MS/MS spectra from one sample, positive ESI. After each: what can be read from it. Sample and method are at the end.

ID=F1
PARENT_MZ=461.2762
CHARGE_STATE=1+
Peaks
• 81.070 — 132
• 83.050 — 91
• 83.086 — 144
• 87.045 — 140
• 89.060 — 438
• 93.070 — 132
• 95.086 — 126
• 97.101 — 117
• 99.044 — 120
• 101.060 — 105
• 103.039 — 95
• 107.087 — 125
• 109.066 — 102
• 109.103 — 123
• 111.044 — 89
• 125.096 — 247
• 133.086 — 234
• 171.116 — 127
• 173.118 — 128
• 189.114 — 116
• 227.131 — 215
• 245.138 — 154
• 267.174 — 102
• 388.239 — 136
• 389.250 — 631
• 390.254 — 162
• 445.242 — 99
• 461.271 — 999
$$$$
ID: By mass alone: 111.044 C6H7O2+, 103.039 C4H7O3+, 101.060 C5H9O2+, 99.044 C5H7O2+, 97.101 C7H13+, 95.086 C7H11+, 93.070 C7H9+, 89.060 C4H9O2+, 87.045 C4H7O2+, 83.086 C6H11+, 83.050 C5H7O+, 81.070 C6H9+. Commonly read as 89.060 (polyethylene glycol unit), though other structures fit. RT = 226 s

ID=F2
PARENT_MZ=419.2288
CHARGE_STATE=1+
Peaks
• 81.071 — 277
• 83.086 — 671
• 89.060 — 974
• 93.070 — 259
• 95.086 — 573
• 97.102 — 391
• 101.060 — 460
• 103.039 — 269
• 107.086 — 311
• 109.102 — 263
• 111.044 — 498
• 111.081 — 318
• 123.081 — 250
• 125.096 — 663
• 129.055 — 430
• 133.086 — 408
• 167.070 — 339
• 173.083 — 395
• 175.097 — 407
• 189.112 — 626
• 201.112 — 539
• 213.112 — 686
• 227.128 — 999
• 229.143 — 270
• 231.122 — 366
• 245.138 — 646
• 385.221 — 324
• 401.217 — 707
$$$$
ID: Best ion formula, uncertain: C20H35O9+. RT = 232 s.
Assigned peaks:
  81.071 = C6H9+
  83.086 = C6H11+
  89.060 = C4H9O2+
  93.070 = C7H9+
  95.086 = C7H11+
  97.102 = C7H13+
  101.060 = C5H9O2+
  103.039 = C4H7O3+
  107.086 = C8H11+
  109.102 = C8H13+
  111.044 = C6H7O2+
  111.081 = C7H11O+
  123.081 = C8H11O+
  125.096 = C8H13O+
  129.055 = C6H9O3+
  167.070 = C9H11O3+
  175.097 = C8H15O4+
  189.112 = C9H17O4+
  201.112 = C10H17O4+
  213.112 = C11H17O4+
  227.128 = C12H19O4+ loss of C8H16O5
  229.143 = C12H21O4+ loss of C8H14O5
  231.122 = C11H19O5+ loss of C9H16O4
  245.138 = C12H21O5+ loss of C8H14O4
  401.217 = C20H33O8+ loss of H2O

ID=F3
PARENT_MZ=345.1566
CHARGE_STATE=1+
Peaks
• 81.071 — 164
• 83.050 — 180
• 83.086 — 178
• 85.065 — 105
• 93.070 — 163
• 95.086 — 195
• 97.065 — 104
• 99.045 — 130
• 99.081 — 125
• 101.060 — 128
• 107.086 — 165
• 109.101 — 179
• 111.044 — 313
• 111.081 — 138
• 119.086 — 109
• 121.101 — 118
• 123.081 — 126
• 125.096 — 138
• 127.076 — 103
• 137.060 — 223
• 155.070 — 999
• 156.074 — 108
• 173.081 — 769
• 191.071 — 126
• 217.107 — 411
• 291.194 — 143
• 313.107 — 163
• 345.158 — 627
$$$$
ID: The ion at 173.081 would be the monomer if this is a proton-bound dimer. Tentative formulas, best first: C17H21N4O4+ (96% of fragment height). By mass alone: 127.076 C7H11O2+, 121.101 C9H13+, 119.086 C9H11+, 111.081 C7H11O+, 111.044 C6H7O2+, 109.101 C8H13+, 107.086 C8H11+, 101.060 C5H9O2+, 99.081 C6H11O+, 99.045 C5H7O2+, 97.065 C6H9O+, 95.086 C7H11+, 93.070 C7H9+, 85.065 C5H9O+, 83.086 C6H11+, 83.050 C5H7O+, 81.071 C6H9+. RT = 231 s

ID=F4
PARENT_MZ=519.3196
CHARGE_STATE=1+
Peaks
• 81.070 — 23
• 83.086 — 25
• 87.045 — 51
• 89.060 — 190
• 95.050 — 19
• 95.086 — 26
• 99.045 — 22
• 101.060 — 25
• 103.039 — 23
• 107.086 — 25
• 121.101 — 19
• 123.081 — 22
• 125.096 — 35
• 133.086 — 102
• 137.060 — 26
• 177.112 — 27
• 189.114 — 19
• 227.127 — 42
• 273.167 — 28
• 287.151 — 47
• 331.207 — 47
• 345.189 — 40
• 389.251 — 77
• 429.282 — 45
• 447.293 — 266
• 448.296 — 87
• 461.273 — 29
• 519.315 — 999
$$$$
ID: By mass alone: 125.096 C8H13O+, 121.101 C9H13+, 107.086 C8H11+, 103.039 C4H7O3+, 101.060 C5H9O2+, 99.045 C5H7O2+, 95.086 C7H11+, 95.050 C6H7O+, 89.060 C4H9O2+, 87.045 C4H7O2+, 83.086 C6H11+, 81.070 C6H9+. Commonly read as 89.060 (polyethylene glycol unit), though other structures fit. RT = 236 s

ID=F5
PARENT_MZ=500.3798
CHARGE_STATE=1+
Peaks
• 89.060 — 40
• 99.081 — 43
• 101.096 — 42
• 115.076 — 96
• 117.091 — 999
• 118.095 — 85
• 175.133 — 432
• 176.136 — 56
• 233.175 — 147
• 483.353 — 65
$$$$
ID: [M+NH4]+ of C24H50O9, probably PPG (8), CC(O)COC(C)COC(C)COC(C)COC(C)COC(C)COC(C)COC(C)CO. Likely class: Organooxygen compounds. RT = 234 s.
Assigned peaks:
  89.060 = C4H9O2+ (*COC(C)CO)
  99.081 = C6H11O+
  101.096 = C6H13O+
  115.076 = C6H11O2+
  117.091 = C6H13O2+
  175.133 = C9H19O3+
  233.175 = C12H25O4+
  483.353 = C24H51O9+ loss of NH3
Possible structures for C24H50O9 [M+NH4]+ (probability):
  PPG (8), CC(O)COC(C)COC(C)COC(C)COC(C)COC(C)COC(C)COC(C)CO: 0.77
  OCCCOCCCOCCCOCCCOCCCOCCCOCCCOCCCO: 0.05
  CC(O)COC(C)COC(C)COC(C)COCC(C)OCC(C)OCC(C)OCC(C)O: 0.04
  something else: 0.14

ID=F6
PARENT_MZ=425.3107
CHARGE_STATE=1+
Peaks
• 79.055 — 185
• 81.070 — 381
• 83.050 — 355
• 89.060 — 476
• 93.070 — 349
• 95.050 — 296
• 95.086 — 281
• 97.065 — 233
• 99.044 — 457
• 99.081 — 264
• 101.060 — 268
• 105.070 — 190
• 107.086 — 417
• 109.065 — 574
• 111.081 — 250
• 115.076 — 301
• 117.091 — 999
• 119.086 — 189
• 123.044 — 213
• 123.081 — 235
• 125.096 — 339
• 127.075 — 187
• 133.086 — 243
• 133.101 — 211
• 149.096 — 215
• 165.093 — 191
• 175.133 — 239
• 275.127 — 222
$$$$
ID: Likely PPG (7), CC(O)COC(C)COC(C)COC(C)COC(C)COC(C)COC(C)CO or a close isomer (C21H44O8, [M+H]+). A better scan would help confirm this. RT = 222 s.
Assigned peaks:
  79.055 = C6H7+
  81.070 = C6H9+
  83.050 = C5H7O+
  89.060 = C4H9O2+
  93.070 = C7H9+
  95.050 = C6H7O+
  95.086 = C7H11+
  97.065 = C6H9O+
  99.044 = C5H7O2+
  99.081 = C6H11O+
  101.060 = C5H9O2+
  105.070 = C8H9+
  107.086 = C8H11+
  109.065 = C7H9O+
  111.081 = C7H11O+
  115.076 = C6H11O2+
  117.091 = C6H13O2+
  119.086 = C9H11+
  123.044 = C7H7O2+
  123.081 = C8H11O+
  125.096 = C8H13O+
  127.075 = C7H11O2+
  149.096 = C10H13O+
  175.133 = C9H19O3+
Possible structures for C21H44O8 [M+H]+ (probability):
  PPG (7), CC(O)COC(C)COC(C)COC(C)COC(C)COC(C)COC(C)CO: 0.34
  CC(O)C(C)OCC(COC(C)C(C)O)(COC(C)C(C)O)C(O)C(C)C(C)O: 0.04
  OCCCOCCCOCCCOCCCOCCCOCCCOCCCO: 0.03
  something else: 0.59

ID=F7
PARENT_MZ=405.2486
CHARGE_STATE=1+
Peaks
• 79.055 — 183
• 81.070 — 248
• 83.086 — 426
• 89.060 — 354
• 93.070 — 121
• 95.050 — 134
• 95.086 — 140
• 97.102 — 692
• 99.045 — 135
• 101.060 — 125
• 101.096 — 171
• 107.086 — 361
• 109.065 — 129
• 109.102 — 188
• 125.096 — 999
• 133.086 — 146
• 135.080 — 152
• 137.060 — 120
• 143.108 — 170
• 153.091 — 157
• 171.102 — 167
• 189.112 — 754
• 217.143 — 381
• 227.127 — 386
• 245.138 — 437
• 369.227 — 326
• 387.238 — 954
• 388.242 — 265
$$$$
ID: Best ion formula, uncertain: C20H37O8+. RT = 235 s.
Assigned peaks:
  79.055 = C6H7+
  81.070 = C6H9+
  83.086 = C6H11+
  89.060 = C4H9O2+
  93.070 = C7H9+
  95.050 = C6H7O+
  95.086 = C7H11+
  97.102 = C7H13+
  99.045 = C5H7O2+
  101.060 = C5H9O2+
  101.096 = C6H13O+
  107.086 = C8H11+
  109.065 = C7H9O+
  109.102 = C8H13+
  125.096 = C8H13O+
  135.080 = C9H11O+
  137.060 = C8H9O2+
  153.091 = C9H13O2+
  171.102 = C9H15O3+
  189.112 = C9H17O4+
  217.143 = C11H21O4+ loss of C9H16O4
  227.127 = C12H19O4+ loss of C8H18O4
  245.138 = C12H21O5+ loss of C8H16O3
  369.227 = C20H33O6+ loss of 2 H2O
  387.238 = C20H35O7+ loss of H2O

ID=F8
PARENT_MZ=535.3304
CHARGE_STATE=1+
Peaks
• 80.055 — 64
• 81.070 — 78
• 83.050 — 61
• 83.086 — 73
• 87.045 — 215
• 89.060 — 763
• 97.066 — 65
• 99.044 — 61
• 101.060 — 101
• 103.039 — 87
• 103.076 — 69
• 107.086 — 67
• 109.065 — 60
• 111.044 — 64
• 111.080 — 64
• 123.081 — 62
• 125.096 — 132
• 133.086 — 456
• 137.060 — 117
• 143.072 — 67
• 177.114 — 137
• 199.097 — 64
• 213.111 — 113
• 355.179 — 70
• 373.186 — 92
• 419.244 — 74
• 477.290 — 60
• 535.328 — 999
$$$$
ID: By mass alone: 123.081 C8H11O+, 111.044 C6H7O2+, 109.065 C7H9O+, 107.086 C8H11+, 103.076 C5H11O2+, 103.039 C4H7O3+, 101.060 C5H9O2+, 99.044 C5H7O2+, 97.066 C6H9O+, 89.060 C4H9O2+, 87.045 C4H7O2+, 83.086 C6H11+, 83.050 C5H7O+, 81.070 C6H9+. Commonly read as 89.060 (polyethylene glycol unit), though other structures fit. RT = 233 s

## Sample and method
Organism: Homo sapiens
Instrument: Q Exactive
Preparation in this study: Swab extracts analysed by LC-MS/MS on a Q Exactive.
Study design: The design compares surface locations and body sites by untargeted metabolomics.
Area: right
Material: skin swab
Dataset: MS Human habitat Group 3
MassIVE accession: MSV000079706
